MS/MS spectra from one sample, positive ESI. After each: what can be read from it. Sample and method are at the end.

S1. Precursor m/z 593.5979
44.050/5[C2H6N+] 207.028/2 299.305/4[C18H39N2O+] 309.325/80[C20H41N2+] 310.311/60[C20H40NO+] 311.313/9 327.335/100[C20H43N2O+] 328.342/10 337.309/2 355.372/3 575.597/4 593.597/90[C38H77N2O2+ precursor]
Annotation: [M+H]+ of C38H76N2O2; probably CCCCCCCCCCCCCCCCCC(=O)NCCNC(=O)CCCCCCCCCCCCCCCCC or a near isomer. RT = 3010 s.
Chance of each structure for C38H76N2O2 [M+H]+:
- CCCCCCCCCCCCCCCCCC(=O)NCCNC(=O)CCCCCCCCCCCCCCCCC 73%
- something else 27%

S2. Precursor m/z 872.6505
46.066/5[C2H8N+] 69.069/1[C5H9+] 86.097/3[C5H12N+] 97.101/1[C7H13+] 146.979/1 210.131/1 667.601/1 689.585/2 804.552/3 813.572/14[C47H83NaO7P+ (C3H9N lost)] 814.571/3[C46H82NNaO7P+ (C4H10 lost)] 820.586/1 835.639/1 838.674/1 849.132/1 849.634/1 863.050/1 872.648/100[C50H92NNaO7P+ precursor]
Annotation: C50H92NNaO7P+; most likely C50H92NO7P as [M+Na]+. No structure assigned. Likely class: Glycerophospholipids. This scan alone may not settle the call. RT = 3022 s

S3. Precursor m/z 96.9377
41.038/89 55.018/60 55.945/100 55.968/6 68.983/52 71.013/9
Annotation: No formula scored well. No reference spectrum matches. RT = 3035 s

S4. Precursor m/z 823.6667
86.097/4[C5H12N+] 146.981/1 640.599/5 764.593/14[C43H84NNaO6P+ (C3H9N lost)] 765.597/2 823.666/100[C46H93N2NaO6P+ precursor]
Annotation: C46H93N2NaO6P+; most likely C46H93N2O6P as [M+Na]+. No structure assigned. RT = 3039 s

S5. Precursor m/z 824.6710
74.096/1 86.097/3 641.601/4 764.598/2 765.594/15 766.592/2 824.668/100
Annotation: Likely the lipid SM 41:1;O2 (C46H93N2O6P, [M+Na]+). What was isolated is the M+1 isotope of that ion. RT = 3044 s

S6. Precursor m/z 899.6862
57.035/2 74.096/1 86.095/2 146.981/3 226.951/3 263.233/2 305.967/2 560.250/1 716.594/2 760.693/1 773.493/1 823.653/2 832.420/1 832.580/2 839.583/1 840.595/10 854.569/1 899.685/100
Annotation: Low-mass fragments fit 74.096 C4H12N+, 57.035 C3H5O+. No formula scored well. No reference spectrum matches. RT = 3047 s

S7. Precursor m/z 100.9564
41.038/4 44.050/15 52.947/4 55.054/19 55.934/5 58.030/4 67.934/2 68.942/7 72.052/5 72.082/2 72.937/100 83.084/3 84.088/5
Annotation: Reads as inorganic or metal-containing ion. RT = 3066 s

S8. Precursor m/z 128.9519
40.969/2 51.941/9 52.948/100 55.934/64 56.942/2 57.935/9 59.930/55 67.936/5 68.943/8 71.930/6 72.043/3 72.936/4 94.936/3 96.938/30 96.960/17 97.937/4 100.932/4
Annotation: Reads as inorganic or metal-containing ion. RT = 3067 s

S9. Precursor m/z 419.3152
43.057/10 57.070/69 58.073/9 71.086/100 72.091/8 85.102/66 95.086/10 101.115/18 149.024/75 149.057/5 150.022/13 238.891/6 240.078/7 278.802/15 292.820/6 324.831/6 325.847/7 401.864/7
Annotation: Formula candidates: C26H43O4+, score 0.54. If right, neutral C26H42O4, [M+H]+. Under C26H43O4+: fragments: 149.024 C8H5O3+, 95.086 C7H11+, 85.102 C6H13+, 71.086 C5H11+, 57.070 C4H9+. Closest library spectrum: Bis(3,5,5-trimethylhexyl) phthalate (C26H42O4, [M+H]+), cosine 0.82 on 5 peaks; too weak to name it. RT = 3068 s

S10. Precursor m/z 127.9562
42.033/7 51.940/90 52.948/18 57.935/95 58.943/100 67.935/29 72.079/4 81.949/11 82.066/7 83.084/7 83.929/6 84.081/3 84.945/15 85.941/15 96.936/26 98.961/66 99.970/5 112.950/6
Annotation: Reads as inorganic or metal-containing ion. RT = 3074 s

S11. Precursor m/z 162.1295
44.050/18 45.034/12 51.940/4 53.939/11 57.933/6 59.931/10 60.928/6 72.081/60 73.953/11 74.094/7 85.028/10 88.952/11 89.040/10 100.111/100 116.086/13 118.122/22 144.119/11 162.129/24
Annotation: Neutral losses: H2O to 144.119. Low-mass fragments fit 100.111 C6H14N+, 72.081 C4H10N+, 44.050 C2H6N+. No formula scored well. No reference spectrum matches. RT = 3076 s

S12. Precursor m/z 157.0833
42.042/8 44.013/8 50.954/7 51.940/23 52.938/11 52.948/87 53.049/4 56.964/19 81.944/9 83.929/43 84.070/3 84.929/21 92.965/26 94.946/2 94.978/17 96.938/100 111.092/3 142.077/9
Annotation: Reads as inorganic or metal-containing ion. RT = 3076 s

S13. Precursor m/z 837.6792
86.091/1 146.980/3 226.950/1 315.880/1 362.925/3 452.047/1 498.904/1 651.040/1 654.619/3 669.610/1 696.629/1 767.612/1 769.564/2 777.581/1 778.605/21[C44H86NNaO6P+ (C3H9N lost)] 779.063/1 779.615/2 837.678/100[C47H95N2NaO6P+ precursor]
Annotation: C47H95N2NaO6P+; most likely C47H95N2O6P as [M+Na]+. No structure assigned. RT = 3077 s

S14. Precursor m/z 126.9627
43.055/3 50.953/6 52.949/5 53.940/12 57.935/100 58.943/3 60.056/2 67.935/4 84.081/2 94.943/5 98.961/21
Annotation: Reads as inorganic or metal-containing ion. RT = 3099 s

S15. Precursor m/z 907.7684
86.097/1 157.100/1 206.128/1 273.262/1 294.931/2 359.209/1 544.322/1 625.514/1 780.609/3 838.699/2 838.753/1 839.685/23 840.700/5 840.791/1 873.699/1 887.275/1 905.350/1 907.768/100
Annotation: Tentative composition C57H104NaO6+. Another ion of the same compound would help confirm this. RT = 3102 s

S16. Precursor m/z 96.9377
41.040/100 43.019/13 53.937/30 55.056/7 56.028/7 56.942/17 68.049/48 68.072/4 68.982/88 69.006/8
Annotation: No formula scored well. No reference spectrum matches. RT = 3107 s

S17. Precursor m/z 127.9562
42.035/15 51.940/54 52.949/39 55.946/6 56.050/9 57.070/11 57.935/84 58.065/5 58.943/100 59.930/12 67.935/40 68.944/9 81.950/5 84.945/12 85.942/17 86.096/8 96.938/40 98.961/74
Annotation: Reads as inorganic or metal-containing ion. RT = 3109 s

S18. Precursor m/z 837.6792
86.097/3[C5H12N+] 184.071/1 281.055/1 285.057/2 298.095/1 358.072/1 359.069/1 447.112/1 590.597/1 643.336/1 654.613/3 655.622/1 737.499/1 768.911/1 778.604/13[C44H86NNaO6P+ (C3H9N lost)] 779.609/5 803.994/1 837.680/100[C47H95N2NaO6P+ precursor]
Annotation: C47H95N2NaO6P+; most likely C47H95N2O6P as [M+Na]+. No structure assigned. RT = 3110 s

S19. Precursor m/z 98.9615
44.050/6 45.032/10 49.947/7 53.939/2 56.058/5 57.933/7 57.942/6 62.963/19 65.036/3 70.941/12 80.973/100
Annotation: Reads as inorganic or metal-containing ion. RT = 3113 s

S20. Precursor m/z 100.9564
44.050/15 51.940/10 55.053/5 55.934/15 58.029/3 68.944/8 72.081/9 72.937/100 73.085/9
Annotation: Reads as inorganic or metal-containing ion. RT = 3122 s

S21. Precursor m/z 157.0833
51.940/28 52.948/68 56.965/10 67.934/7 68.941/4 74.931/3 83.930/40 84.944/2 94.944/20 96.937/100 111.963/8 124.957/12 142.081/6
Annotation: Reads as inorganic or metal-containing ion. RT = 3124 s

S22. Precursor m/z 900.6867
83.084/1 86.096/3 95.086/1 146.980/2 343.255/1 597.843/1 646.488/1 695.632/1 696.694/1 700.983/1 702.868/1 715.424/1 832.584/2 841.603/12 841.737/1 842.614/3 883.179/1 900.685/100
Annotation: Low-mass fragments fit 95.086 C7H11+, 86.096 C5H12N+, 83.084 C6H11+. No formula scored well. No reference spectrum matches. RT = 3126 s

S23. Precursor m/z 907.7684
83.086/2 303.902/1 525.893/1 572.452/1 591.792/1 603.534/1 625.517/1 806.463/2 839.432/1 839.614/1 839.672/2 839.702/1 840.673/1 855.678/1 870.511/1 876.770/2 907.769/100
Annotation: Tentative composition C57H104NaO6+. Another ion of the same compound would help confirm this. RT = 3136 s

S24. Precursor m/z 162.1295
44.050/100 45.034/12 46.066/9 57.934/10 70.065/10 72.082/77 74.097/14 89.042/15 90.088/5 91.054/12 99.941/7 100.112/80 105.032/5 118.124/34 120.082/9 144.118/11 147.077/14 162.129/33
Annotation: Low-mass fragments fit 100.112 C6H14N+, 44.050 C2H6N+. No formula scored well. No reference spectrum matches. RT = 3140 s

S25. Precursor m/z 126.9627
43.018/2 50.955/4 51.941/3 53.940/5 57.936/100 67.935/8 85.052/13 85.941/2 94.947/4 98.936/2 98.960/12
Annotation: Reads as inorganic or metal-containing ion. RT = 3150 s

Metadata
Source: Homo sapiens
Mass spectrometer: 6545 Q-TOF LC/MS
Dataset: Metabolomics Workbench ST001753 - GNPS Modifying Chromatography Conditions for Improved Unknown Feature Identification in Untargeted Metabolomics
